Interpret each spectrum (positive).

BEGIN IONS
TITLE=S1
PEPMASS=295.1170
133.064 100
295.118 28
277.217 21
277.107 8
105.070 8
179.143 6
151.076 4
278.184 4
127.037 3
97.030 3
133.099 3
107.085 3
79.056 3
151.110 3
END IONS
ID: Neutral losses: C6H10O5 to 133.064. Tentative formulas, best first: C15H19O6+ 0.88. Top candidate: [M+H]+ of C15H18O6. If C15H19O6+: fragment formulas: 277.107 C15H17O5+, 179.143 C12H19O+, 151.076 C9H11O2+, 133.064 C9H9O+, 105.070 C8H9+. RT 0.7 min.

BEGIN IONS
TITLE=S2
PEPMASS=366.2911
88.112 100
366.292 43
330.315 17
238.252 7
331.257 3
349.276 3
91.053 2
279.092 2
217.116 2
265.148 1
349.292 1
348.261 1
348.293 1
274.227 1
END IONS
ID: Neutral losses: HCl to 330.315. Small ions: 88.112 C5H14N+. Tentative formulas, best first: C24H36N3+ 0.14. RT 1.2 min.

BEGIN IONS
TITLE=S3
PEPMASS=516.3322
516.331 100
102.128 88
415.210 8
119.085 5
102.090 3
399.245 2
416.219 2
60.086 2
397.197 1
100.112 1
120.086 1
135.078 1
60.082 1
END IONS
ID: Tentative formulas, best first: C30H46NO6+ 0.63. If C30H46NO6+: fragment formulas: 415.210 C24H31O6+, 119.085 C9H11+, 102.128 C6H16N+. RT 0.6 min.

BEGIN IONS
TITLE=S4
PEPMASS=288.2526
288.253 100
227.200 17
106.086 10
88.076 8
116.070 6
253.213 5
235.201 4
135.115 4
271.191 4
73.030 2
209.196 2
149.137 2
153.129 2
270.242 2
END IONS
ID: Likely Lauryl diethanolamide, CCCCCCCCCCCC(=O)N(CCO)CCO or a close isomer (C16H33NO3, [M+H]+). This scan alone may not settle the call. RT 0.9 min.
Chance of each structure for C16H33NO3 [M+H]+: 0.75 Lauryl diethanolamide, CCCCCCCCCCCC(=O)N(CCO)CCO; 0.12 2-(dodecylamino)-3-hydroxybutanoic acid, CCCCCCCCCCCCNC(C(=O)O)C(C)O; 0.13 not listed
Peaks: 88.076 = C4H10NO+; 106.086 = C4H12NO2+; 116.070 = C5H10NO2+; 227.200 = C14H27O2+; 270.242 = C16H32NO2+; 288.253 = C16H34NO3+ (precursor)

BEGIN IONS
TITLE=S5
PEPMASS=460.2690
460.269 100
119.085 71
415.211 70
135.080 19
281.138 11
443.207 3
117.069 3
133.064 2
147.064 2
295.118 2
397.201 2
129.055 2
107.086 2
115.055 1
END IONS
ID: Tentative composition C26H38NO6+. RT 0.6 min.
Peaks: 119.085 = C9H11+; 135.080 = C9H11O+; 281.138 = C15H21O5+; 415.211 = C24H31O6+; 460.269 = C26H38NO6+ (precursor)

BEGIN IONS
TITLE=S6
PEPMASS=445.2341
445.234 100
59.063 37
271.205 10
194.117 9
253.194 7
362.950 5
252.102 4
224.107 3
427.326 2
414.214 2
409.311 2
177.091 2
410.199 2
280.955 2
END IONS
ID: Composition C24H33N2O6+; not identified further. This ion alone may not settle the call. RT 0.6 min.

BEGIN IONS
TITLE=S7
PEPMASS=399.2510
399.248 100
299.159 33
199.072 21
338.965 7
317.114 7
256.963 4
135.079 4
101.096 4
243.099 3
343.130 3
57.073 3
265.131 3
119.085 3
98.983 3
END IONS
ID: Tentative composition C18H40O7P+. RT 1.2 min.

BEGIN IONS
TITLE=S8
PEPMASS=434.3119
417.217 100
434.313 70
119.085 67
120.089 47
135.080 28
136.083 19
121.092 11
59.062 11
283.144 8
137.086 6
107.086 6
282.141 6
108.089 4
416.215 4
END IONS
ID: Small ions: 135.080 C9H11O+, 119.085 C9H11+, 107.086 C8H11+. RT 0.6 min.

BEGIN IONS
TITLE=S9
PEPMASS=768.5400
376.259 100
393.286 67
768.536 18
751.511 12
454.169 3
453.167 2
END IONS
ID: Tentatively CC(C)(C)C(=O)Nc1cc(NC(=O)C(C)(C)C)cc(NC(=O)C(C)(C)C)c1 (C21H33N3O3, [2M+NH4]+). This ion alone may not settle the call. RT 0.6 min.
Peaks: 376.259 = C21H34N3O3+; 393.286 = C21H37N4O3+; 751.511 = C42H67N6O6+; 768.536 = C42H70N7O6+ (precursor)

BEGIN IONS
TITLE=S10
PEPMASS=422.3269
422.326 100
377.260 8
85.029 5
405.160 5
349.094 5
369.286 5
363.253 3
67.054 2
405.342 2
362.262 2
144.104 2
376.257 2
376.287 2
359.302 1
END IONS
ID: Neutral losses: C3H9N to 363.253. Small ions: 67.054 C5H7+. RT 1.1 min.

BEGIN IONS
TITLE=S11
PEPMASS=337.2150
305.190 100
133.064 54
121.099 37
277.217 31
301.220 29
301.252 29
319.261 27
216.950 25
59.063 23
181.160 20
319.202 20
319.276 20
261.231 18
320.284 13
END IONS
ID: Neutral losses: H2O to 319.202. RT 0.9 min.

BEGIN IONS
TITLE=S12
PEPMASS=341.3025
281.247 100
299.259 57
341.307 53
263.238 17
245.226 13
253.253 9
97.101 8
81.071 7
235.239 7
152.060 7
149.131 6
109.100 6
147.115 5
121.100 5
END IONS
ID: Small ions: 121.100 C9H13+, 109.100 C8H13+, 97.101 C7H13+. RT 1.0 min.

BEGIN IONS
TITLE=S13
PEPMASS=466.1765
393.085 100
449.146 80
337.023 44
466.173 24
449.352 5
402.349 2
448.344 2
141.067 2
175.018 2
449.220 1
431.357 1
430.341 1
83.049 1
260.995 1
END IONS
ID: Tentative formulas, best first: C28H24N3O4+ 0.83. If C28H24N3O4+: peaks explained: 449.146 C28H21N2O4+, 393.085 C24H13N2O4+. RT 1.0 min.

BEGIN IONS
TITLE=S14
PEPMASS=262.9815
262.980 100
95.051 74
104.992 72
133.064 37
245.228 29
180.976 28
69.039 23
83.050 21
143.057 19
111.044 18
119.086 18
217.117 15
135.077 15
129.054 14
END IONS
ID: Unassigned. RT 1.1 min.

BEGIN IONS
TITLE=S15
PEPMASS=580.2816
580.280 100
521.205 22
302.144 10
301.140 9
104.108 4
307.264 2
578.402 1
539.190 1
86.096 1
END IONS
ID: Neutral losses: C3H9N to 521.205. Small ions: 104.108 C5H14NO+. Often a marker: 104.108 (choline); isomers are possible. RT 1.1 min.

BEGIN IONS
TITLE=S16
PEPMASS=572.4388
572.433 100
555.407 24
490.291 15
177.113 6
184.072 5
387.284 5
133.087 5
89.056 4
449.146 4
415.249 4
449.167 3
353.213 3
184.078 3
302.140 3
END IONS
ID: Composition C28H62NO10+; not identified further. This scan alone may not settle the call. RT 1.1 min.

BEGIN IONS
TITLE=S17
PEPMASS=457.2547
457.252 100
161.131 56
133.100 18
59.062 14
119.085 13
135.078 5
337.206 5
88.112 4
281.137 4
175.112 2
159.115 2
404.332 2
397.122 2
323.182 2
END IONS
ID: Small ions: 161.131 C12H17+, 133.100 C10H13+, 119.085 C9H11+, 88.112 C5H14N+. RT 0.9 min.

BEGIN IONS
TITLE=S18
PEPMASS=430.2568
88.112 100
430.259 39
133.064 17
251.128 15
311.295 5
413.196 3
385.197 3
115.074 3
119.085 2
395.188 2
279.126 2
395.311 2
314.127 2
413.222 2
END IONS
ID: Small ions: 88.112 C5H14N+. Tentative formulas, best first: C25H36NO5+ 0.16. RT 1.0 min.

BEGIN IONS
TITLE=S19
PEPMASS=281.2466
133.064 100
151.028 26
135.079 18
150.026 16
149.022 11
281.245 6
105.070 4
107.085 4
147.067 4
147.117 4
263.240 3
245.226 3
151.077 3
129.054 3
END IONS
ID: Tentative formulas, best first: C18H33O2+ 0.12. RT 1.0 min.

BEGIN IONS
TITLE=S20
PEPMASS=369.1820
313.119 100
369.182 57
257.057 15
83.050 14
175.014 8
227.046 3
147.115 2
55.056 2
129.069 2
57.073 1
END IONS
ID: Tentative composition C21H25N2O4+. RT 0.8 min.
Peaks: 83.050 = C5H7O+; 257.057 = C13H9N2O4+; 313.119 = C17H17N2O4+; 369.182 = C21H25N2O4+ (precursor)

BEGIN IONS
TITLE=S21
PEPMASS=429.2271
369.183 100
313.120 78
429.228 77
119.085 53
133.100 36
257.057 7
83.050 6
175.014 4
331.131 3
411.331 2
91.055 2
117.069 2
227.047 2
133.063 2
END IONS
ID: Likely formula C25H32O6 ([M+H]+, ion C25H33O6+). RT 0.8 min.
Chance of each structure for C25H32O6 [M+H]+: 0.12 Cc1ccc(C2OC3COC(c4ccc(C(C)C)cc4)OC3C(C(O)CO)O2)cc1C; 0.06 Cc1ccc(C2OCC3OC(c4ccc(C(C)C)cc4)OC(C(O)CO)C3O2)cc1C; 0.82 not listed
Peaks: 83.050 = C5H7O+; 119.085 = C9H11+; 133.100 = C10H13+; 313.120 = C22H17O2+; 429.228 = C25H33O6+ (precursor)

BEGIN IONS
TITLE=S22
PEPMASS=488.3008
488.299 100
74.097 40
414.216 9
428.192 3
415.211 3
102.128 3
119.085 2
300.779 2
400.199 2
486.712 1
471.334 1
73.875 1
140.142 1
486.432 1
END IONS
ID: Small ions: 119.085 C9H11+, 102.128 C6H16N+, 74.097 C4H12N+. RT 0.6 min.

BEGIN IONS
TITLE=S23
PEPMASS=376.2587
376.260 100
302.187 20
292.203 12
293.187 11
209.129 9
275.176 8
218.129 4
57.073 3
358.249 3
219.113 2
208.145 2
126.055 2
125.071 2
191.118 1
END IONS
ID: Tentatively CC(C)(C)C(=O)Nc1cc(NC(=O)C(C)(C)C)cc(NC(=O)C(C)(C)C)c1 (C21H33N3O3, [M+H]+). Likely class: Benzene and substituted derivatives. RT 0.5 min.
Chance of each structure for C21H33N3O3 [M+H]+: 0.70 CC(C)(C)C(=O)Nc1cc(NC(=O)C(C)(C)C)cc(NC(=O)C(C)(C)C)c1; 0.30 not listed
Peaks: 125.071 = C6H9N2O+; 126.055 = C6H8NO2+; 191.118 = C11H15N2O+; 208.145 = C11H18N3O+; 209.129 = C11H17N2O2+; 218.129 = C12H16N3O+; 219.113 = C12H15N2O2+; 275.176 = C16H23N2O2+; 293.187 = C16H25N2O3+; 358.249 = C21H32N3O2+; 376.260 = C21H34N3O3+ (precursor)

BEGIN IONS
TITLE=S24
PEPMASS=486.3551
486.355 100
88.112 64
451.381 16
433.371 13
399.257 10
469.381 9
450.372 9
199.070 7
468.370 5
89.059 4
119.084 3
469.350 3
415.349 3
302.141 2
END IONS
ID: Small ions: 89.059 C4H9O2+, 88.112 C5H14N+. RT 1.2 min.

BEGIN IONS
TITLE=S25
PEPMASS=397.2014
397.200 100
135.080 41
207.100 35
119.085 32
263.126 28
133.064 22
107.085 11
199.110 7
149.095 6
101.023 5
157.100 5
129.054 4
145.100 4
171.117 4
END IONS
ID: Tentative composition C24H29O5+. RT 1.2 min.
Chance of each structure for C24H30O6 [M+H-H2O]+: 0.10 Dimethyldibenzylidene sorbitol, Cc1ccc(C2OC3COC(c4ccc(C)c(C)c4)OC3C(C(O)CO)O2)cc1C; 0.03 Cc1cc(C)cc(C2OC3COC(c4cc(C)cc(C)c4)OC3C(C(O)CO)O2)c1; 0.87 not listed
Peaks: 101.023 = C4H5O3+; 107.085 = C8H11+; 119.085 = C9H11+; 129.054 = C6H9O3+; 133.064 = C9H9O+; 135.080 = C9H11O+; 145.100 = C11H13+; 149.095 = C10H13O+; 157.100 = C12H13+; 171.117 = C13H15+; 207.100 = C12H15O3+; 263.126 = C15H19O4+; 397.200 = C24H29O5+ (precursor)

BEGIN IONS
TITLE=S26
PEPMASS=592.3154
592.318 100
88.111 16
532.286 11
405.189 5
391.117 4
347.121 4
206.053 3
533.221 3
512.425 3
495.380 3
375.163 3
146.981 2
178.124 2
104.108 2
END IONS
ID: Small ions: 104.108 C5H14NO+, 88.111 C5H14N+. RT 1.0 min.

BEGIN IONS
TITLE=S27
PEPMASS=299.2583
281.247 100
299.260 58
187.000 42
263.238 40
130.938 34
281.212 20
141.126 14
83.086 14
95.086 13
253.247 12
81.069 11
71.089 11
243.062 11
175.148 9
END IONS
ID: Neutral losses: H2O to 281.247. Small ions: 95.086 C7H11+, 83.086 C6H11+, 81.069 C6H9+. RT 1.1 min.

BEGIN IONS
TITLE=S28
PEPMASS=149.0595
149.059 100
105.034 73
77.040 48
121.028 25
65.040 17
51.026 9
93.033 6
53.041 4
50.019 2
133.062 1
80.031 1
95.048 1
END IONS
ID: Composition C9H9O2+; not identified further. This scan alone may not settle the call. RT 0.7 min.
Chance of each structure for C9H10O3 [M+H-H2O]+: 0.32 Ethyl salicylate, CCOC(=O)c1ccccc1O; 0.03 2-Ethoxybenzoic acid, CCOc1ccccc1C(=O)O; 0.65 not listed
Peaks: 93.033 = C6H5O+; 105.034 = C7H5O+; 121.028 = C7H5O2+; 149.059 = C9H9O2+ (precursor)

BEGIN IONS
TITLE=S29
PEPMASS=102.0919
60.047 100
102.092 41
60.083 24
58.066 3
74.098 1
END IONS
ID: Tentative composition C5H12NO+. Much of the strong signal is not assigned to this ion. RT 1.0 min.

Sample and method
Source: Homo sapiens
Strain: Huh7 Lok cell line
Time: 24 h
Genotype: GCKR wild type overexpression
Medium: delipidated serum DMEM
Treatment: oleic acid
Material: cells
Method: QTOF positive mode
Dose: 200 uM
Title: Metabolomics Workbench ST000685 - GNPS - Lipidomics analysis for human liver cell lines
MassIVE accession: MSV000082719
